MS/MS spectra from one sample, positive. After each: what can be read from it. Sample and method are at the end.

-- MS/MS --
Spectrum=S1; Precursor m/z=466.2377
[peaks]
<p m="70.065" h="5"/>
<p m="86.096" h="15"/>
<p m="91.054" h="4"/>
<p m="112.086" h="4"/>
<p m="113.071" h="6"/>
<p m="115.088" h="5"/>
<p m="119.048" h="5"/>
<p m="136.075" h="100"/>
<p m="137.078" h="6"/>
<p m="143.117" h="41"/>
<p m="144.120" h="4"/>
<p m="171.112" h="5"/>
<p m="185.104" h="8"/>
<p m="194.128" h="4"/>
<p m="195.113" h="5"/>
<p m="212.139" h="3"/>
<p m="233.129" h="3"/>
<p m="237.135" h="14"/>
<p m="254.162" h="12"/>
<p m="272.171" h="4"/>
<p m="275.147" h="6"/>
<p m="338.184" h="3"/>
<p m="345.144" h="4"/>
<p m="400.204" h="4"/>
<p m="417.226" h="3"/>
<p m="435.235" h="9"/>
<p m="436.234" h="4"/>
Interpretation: Small ions: 143.117 C7H15N2O+, 113.071 C5H9N2O+, 86.096 C5H12N+, 70.065 C4H8N+. No formula scored well. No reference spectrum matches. RT = 3.2 min

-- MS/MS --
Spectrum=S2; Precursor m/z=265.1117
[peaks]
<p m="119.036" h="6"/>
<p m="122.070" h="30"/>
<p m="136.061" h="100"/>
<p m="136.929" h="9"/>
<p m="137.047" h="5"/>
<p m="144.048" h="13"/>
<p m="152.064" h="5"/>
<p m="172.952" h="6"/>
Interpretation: The ion is C12H17N4OS+. A better scan would help confirm this. Much of the strong signal is not assigned to this ion. RT = 0.3 min

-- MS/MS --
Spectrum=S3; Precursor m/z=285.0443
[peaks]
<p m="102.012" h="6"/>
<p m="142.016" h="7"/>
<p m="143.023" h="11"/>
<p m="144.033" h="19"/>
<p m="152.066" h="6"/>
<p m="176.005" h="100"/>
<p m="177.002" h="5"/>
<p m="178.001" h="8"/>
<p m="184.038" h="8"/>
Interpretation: Tentatively Nc1nc(N)nc(SSc2nc(N)nc(N)n2)n1 (C6H8N10S2, [M+H]+). Confidence 0.60. RT = 1.3 min.
Chance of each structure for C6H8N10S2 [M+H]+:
0.60 Nc1nc(N)nc(SSc2nc(N)nc(N)n2)n1
0.04 Nc1nc(N=CSSC=Nc2n[nH]c(N)n2)n[nH]1 (in silico)
0.36 something else

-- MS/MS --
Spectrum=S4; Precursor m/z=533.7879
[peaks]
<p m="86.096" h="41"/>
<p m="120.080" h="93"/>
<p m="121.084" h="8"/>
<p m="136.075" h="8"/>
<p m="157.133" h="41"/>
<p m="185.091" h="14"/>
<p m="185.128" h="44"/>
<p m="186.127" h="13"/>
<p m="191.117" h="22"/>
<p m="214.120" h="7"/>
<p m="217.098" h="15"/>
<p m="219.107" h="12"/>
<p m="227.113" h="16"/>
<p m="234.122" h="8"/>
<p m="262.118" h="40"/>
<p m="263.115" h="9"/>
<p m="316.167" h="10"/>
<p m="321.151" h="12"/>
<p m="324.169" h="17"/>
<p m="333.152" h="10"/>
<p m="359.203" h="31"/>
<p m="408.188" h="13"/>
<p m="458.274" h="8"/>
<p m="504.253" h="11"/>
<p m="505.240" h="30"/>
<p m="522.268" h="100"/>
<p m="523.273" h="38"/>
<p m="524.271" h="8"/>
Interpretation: Small ions: 157.133 C8H17N2O+, 136.075 C8H10NO+, 120.080 C8H10N+, 86.096 C5H12N+. No formula scored well. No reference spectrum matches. RT = 3.4 min

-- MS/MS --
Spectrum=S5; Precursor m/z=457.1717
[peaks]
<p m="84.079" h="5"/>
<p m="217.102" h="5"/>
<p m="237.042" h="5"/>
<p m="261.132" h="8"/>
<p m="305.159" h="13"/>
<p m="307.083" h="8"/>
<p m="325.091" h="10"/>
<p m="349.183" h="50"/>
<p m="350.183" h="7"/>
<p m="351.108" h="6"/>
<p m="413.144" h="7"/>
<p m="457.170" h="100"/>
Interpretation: No formula scored well. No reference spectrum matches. RT = 2.5 min

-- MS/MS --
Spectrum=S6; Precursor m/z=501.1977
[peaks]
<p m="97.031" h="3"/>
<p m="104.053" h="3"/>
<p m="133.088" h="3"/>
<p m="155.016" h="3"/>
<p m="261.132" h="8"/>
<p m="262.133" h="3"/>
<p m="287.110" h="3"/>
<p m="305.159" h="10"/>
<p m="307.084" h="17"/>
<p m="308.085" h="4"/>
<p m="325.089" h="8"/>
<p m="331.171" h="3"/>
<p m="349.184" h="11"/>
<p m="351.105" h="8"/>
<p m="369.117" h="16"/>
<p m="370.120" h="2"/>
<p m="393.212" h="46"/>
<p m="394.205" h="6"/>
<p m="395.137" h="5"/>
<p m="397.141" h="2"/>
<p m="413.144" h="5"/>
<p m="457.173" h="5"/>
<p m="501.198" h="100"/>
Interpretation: Ranked ion formulas (unconfirmed): C24H29N4O8+ 0.13. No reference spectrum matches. RT = 2.7 min

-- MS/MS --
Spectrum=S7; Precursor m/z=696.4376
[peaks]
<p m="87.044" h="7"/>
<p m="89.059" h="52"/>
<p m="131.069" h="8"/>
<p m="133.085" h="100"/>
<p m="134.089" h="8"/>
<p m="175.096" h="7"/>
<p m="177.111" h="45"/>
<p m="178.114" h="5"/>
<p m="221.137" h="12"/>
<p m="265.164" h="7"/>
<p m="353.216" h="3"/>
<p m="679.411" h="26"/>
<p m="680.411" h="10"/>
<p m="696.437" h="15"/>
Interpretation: [M+NH4]+ of C30H62O16, probably HO-PEG15-OH, OCCOCCOCCOCCOCCOCCOCCOCCOCCOCCOCCOCCOCCOCCOCCO. Likely class: Organooxygen compounds. Confidence 0.76. RT = 3.6 min.
Chance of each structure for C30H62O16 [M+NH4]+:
0.76 HO-PEG15-OH, OCCOCCOCCOCCOCCOCCOCCOCCOCCOCCOCCOCCOCCOCCOCCO
0.24 something else
Peaks:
87.044 C4H7O2+
89.059 C4H9O2+ (*CCOCCO)
131.069 C6H11O3+
133.085 C6H13O3+ (*CCOCCOCCO)
175.096 C8H15O4+
177.111 C8H17O4+ (*CCOCCOCCOCCO)
221.137 C10H21O5+ (*CCOCCOCCOCCOCCO)
265.164 C12H25O6+ (*CCOCCOCCOCCOCCOCCO)
679.411 C30H63O16+
696.437 C30H66NO16+ precursor

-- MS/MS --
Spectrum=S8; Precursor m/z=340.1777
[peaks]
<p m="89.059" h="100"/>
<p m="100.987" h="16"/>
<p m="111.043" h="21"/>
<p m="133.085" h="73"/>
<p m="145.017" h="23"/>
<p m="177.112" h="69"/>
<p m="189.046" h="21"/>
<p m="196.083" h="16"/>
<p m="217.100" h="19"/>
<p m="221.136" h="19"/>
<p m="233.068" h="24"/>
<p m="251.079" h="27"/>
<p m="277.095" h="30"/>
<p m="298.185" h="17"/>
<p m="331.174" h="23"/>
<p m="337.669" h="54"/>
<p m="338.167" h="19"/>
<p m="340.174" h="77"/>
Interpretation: Small ions: 133.085 C6H13O3+, 89.059 C4H9O2+. No formula scored well. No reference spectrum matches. RT = 3.5 min

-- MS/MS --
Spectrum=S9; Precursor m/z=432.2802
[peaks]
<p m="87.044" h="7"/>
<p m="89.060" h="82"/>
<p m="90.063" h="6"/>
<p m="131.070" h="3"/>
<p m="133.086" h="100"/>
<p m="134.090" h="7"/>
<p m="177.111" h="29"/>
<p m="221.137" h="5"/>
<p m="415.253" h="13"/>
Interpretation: [M+NH4]+ of C18H38O10, probably Nonaethylene glycol, OCCOCCOCCOCCOCCOCCOCCOCCOCCO. Likely class: Organooxygen compounds. Confidence 0.88. RT = 3.0 min.
Chance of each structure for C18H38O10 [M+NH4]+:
0.88 Nonaethylene glycol, OCCOCCOCCOCCOCCOCCOCCOCCOCCO
0.12 something else
Peaks:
87.044 C4H7O2+
89.060 C4H9O2+ (*CCOCCO)
133.086 C6H13O3+ (*CCOCCOCCO)
177.111 C8H17O4+ (*CCOCCOCCOCCO)
221.137 C10H21O5+ (*CCOCCOCCOCCOCCO)
415.253 C18H39O10+

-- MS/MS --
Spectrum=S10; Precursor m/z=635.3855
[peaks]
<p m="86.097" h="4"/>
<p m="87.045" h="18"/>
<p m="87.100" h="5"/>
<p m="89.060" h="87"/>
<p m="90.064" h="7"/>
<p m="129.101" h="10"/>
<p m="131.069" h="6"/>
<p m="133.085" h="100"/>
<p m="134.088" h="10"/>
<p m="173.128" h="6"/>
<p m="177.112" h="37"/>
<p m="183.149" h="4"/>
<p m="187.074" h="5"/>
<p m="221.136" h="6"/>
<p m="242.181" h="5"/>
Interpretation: [M+H]+ of C28H58O15, probably HO-PEG14-OH, OCCOCCOCCOCCOCCOCCOCCOCCOCCOCCOCCOCCOCCOCCO. Likely class: Organooxygen compounds. Confidence 0.81. RT = 3.5 min.
Chance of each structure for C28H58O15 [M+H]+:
0.81 HO-PEG14-OH, OCCOCCOCCOCCOCCOCCOCCOCCOCCOCCOCCOCCOCCOCCO
0.19 something else
Peaks:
87.045 C4H7O2+
89.060 C4H9O2+ (*CCOCCO)
131.069 C6H11O3+
133.085 C6H13O3+ (*CCOCCOCCO)
177.112 C8H17O4+ (*CCOCCOCCOCCO)
187.074 C12H11O2+

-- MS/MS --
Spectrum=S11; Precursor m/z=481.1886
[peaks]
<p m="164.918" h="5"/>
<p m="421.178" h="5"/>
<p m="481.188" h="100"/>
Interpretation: The ion is C18H34NaO13+. A better scan would help confirm this. RT = 0.5 min

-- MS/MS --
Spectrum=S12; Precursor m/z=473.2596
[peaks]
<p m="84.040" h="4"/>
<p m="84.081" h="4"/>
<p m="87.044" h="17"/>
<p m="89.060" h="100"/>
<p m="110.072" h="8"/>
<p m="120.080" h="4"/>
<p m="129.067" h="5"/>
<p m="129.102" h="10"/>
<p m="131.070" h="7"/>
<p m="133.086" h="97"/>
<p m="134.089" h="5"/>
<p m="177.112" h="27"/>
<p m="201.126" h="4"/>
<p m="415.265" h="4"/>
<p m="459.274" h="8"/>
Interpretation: Ion C20H41O12+, likely [M+H]+ of C20H40O12; structure open. Confidence 0.86. RT = 3.2 min.
Peaks:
87.044 C4H7O2+
89.060 C4H9O2+
131.070 C6H11O3+
133.086 C6H13O3+
177.112 C8H17O4+

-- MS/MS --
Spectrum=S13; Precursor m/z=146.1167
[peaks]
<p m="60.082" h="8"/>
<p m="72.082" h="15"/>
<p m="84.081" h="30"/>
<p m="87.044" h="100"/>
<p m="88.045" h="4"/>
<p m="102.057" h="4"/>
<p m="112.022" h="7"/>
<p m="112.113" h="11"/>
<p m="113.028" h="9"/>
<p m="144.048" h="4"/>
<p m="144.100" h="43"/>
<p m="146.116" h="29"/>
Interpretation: Best ion formula, uncertain: C7H16NO2+. A better scan would help confirm this. Confidence 0.85. RT = 0.2 min.
Peaks:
84.081 C5H10N+
87.044 C4H7O2+
146.116 C7H16NO2+ precursor

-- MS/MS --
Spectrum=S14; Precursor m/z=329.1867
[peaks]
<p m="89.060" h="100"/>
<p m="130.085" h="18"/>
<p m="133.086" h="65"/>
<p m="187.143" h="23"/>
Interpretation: Ion C19H25N2O3+, likely [M+H]+ of C19H24N2O3; structure open. A better scan would help confirm this. Confidence 0.76. RT = 3.5 min.
Chance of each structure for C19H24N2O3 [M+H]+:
0.09 COc1ccc(OCC(=O)NCCc2ccc(N(C)C)cc2)cc1
0.03 COc1ccccc1OCC(=O)NCCc1ccc(N(C)C)cc1
0.88 something else
Peaks:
130.085 C6H12NO2+
187.143 C9H19N2O2+

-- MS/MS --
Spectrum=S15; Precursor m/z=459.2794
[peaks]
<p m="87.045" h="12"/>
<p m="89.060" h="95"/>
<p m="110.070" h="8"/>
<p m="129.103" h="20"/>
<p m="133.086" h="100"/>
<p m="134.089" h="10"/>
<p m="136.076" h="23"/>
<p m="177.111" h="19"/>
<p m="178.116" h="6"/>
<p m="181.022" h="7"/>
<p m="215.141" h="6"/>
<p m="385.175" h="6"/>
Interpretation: Small ions: 136.076 C8H10NO+, 133.086 C6H13O3+, 89.060 C4H9O2+. No formula scored well. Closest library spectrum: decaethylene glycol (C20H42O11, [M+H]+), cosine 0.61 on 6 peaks; too weak to name it. RT = 3.1 min

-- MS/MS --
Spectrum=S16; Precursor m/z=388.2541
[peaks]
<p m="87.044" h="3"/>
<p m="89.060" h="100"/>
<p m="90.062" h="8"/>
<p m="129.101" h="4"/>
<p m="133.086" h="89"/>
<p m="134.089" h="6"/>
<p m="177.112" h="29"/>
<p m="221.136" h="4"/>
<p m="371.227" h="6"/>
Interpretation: [M+NH4]+ of C16H34O9, probably Octaethylene glycol, OCCOCCOCCOCCOCCOCCOCCOCCO. Likely class: Organooxygen compounds. Confidence 0.87. RT = 2.8 min.
Chance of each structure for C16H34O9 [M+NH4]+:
0.87 Octaethylene glycol, OCCOCCOCCOCCOCCOCCOCCOCCO
0.13 something else
Peaks:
89.060 C4H9O2+ (*CCOCCO)
133.086 C6H13O3+ (*CCOCCOCCO)
177.112 C8H17O4+ (*CCOCCOCCOCCO)
371.227 C16H35O9+

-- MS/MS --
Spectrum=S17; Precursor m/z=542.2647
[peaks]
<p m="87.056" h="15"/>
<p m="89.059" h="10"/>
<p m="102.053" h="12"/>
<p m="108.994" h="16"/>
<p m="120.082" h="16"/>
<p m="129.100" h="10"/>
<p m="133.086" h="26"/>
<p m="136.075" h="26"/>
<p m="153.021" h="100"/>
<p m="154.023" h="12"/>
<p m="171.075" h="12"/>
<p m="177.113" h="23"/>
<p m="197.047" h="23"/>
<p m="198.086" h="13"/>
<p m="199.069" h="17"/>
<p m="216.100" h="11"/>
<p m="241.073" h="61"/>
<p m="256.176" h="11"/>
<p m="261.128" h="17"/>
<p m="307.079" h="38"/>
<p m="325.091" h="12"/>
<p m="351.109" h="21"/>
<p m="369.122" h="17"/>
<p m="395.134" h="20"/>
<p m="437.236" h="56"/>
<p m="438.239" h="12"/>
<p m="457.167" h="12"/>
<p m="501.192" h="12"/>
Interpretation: Small ions: 171.075 C7H11N2O3+, 133.086 C6H13O3+. No formula scored well. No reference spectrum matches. RT = 2.8 min

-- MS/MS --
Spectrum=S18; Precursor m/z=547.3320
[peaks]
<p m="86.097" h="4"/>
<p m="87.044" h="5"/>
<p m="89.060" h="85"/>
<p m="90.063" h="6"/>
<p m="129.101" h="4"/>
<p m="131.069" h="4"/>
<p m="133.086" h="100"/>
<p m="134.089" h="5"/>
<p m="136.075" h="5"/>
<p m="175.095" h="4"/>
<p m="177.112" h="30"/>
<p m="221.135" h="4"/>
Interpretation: [M+H]+ of C24H50O13, probably dodecaethylene glycol, OCCOCCOCCOCCOCCOCCOCCOCCOCCOCCOCCOCCO. A better scan would help confirm this. Confidence 0.76. RT = 3.3 min.
Chance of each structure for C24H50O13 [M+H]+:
0.76 dodecaethylene glycol, OCCOCCOCCOCCOCCOCCOCCOCCOCCOCCOCCOCCO
0.08 OCCOCCOCCOCCOCCOCCCCOCCOCCOCCOCCOCCOO
0.16 something else
Peaks:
87.044 C4H7O2+
89.060 C4H9O2+ (*CCOCCO)
133.086 C6H13O3+ (*CCOCCOCCO)
177.112 C8H17O4+ (*CCOCCOCCOCCO)

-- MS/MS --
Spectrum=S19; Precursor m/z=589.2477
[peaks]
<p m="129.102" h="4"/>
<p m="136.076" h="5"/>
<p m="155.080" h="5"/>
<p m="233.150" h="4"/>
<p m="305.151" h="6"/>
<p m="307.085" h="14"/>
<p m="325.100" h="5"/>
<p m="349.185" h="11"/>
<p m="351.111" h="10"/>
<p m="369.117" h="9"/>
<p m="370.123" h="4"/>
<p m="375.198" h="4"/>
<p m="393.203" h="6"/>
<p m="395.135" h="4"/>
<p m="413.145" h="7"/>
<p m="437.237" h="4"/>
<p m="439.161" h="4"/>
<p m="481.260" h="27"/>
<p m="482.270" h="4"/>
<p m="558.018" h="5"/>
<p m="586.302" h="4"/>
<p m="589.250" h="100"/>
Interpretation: Small ions: 136.076 C8H10NO+, 129.102 C6H13N2O+. No formula scored well. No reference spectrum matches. RT = 3.0 min

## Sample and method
Species: Homo sapiens
Mass spectrometer: maXis
Preparation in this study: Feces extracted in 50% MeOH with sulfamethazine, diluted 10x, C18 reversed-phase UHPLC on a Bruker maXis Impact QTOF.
Sample: extract: 50% methanol; clinical group: HIV infection with opioid and methamphetamine addiction; method: C18 RP-UHPLC, Bruker maXis Impact; treatment: with buffer; material: feces
Project: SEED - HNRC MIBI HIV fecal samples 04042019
Tags: CMI, SEED, HIV, fecal, Human
